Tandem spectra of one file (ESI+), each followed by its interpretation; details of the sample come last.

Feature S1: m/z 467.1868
- 269.1141 0.108 C17H17O3+
- 283.1298 0.093 C18H19O3+
- 297.1087 0.111
- 311.1245 0.102
- 315.1192 0.119 C18H19O5+
- 329.1348 0.118 C19H21O5+
- 339.1198 0.088 C20H19O5+
- 343.1137 0.118
- 343.1500 0.116 C20H23O5+
- 347.1447 0.096 C19H23O6+
- 357.1292 0.184 C20H21O6+
- 357.1654 0.102 C21H25O5+
- 361.1604 0.088 C20H25O6+
- 371.1448 0.123 C21H23O6+ loss of C2H8O4
- 375.1395 0.177 C20H23O7+ loss of C3H8O3
- 385.1244 0.098 C21H21O7+ loss of C2H10O3
- 389.1554 0.229 C21H25O7+ loss of C2H6O3
- 389.1917 0.088 C22H29O6+ loss of CH2O4
- 403.1345 0.140 C21H23O8+ loss of C2H8O2
- 403.1704 0.092 C22H27O7+ loss of CH2O2 + H2O
- 407.1658 0.136 C21H27O8+ loss of C2H4O2
- 417.1502 0.191 C22H25O8+ loss of CH6O2
- 417.1861 0.134
- 435.1604 0.251 C22H27O9+ loss of CH4O
- 435.1966 0.087
- 449.1755 0.144 C23H29O9+ loss of H2O
- 449.2123 0.094
- 467.1842 1.000 C23H31O10+ precursor
-> Ion C23H31O10+, likely [M+H]+ of C23H30O10; structure open. Elutes at 397 s.

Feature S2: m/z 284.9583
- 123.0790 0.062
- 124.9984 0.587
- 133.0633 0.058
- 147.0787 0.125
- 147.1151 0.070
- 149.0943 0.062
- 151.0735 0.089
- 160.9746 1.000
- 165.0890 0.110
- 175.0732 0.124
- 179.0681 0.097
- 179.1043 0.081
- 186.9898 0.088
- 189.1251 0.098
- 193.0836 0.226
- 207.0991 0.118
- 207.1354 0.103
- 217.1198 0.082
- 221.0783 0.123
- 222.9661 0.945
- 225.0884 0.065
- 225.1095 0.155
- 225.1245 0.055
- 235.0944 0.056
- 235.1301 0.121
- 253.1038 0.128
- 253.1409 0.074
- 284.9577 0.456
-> Ion C6H13Cl3O4P+, likely [M+H]+ of C6H12Cl3O4P; structure open. Elutes at 389 s.

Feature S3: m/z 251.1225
- 121.0635 0.041 C8H9O+
- 121.0998 0.045 C9H13+
- 131.0840 0.083 C10H11+
- 135.0789 0.056 C9H11O+
- 145.0631 0.043 C10H9O+
- 145.0995 0.118 C11H13+
- 147.1152 0.039 C11H15+
- 149.0579 0.047 C9H9O2+
- 149.0943 0.093 C10H13O+
- 159.0785 0.055 C11H11O+ loss of CH9NaO3
- 159.1149 0.044 C12H15+ loss of H5NaO4
- 163.0736 0.083 C10H11O2+ loss of C2H9NaO2
- 163.1098 0.074 C11H15O+ loss of CH5NaO3
- 173.0940 0.100 C12H13O+ loss of H7NaO3
- 173.1304 0.042
- 177.0889 0.110 C11H13O2+ loss of CH7NaO2
- 177.1252 0.039 C12H17O+ loss of H3NaO3
- 187.0367 0.088
- 191.0681 0.111
- 191.1043 0.197 C12H15O2+ loss of H5NaO2
- 205.0470 0.162
- 205.1199 0.066
- 219.0626 0.435
- 219.0989 0.100
- 219.1355 0.039
- 233.1145 0.048
- 233.1507 0.057
- 251.1226 1.000 C12H20NaO4+ precursor
-> Ion C12H20NaO4+, likely [M+Na]+ of C12H20O4; structure open. A better scan would help confirm this. Elutes at 398 s.

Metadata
Mass spectrometer: Orbitrap Fusion
Study design: Interlaboratory comparison of LC-MS profiling of marine dissolved organic matter and algal extracts. Samples include algal extract alone, a marine DOM matrix, and mixtures of algal extract with the matrix at different proportions.
Preparation in this study: Positive mode LC-MS/MS on an Orbitrap Fusion; MS2 acquisition.
Method: positive mode, MS2, Orbitrap Fusion
Dataset: DOM Interlab-LCMS 2021 - lab20
Tags: Marine DOM, algal extracts, interlab study
Accession: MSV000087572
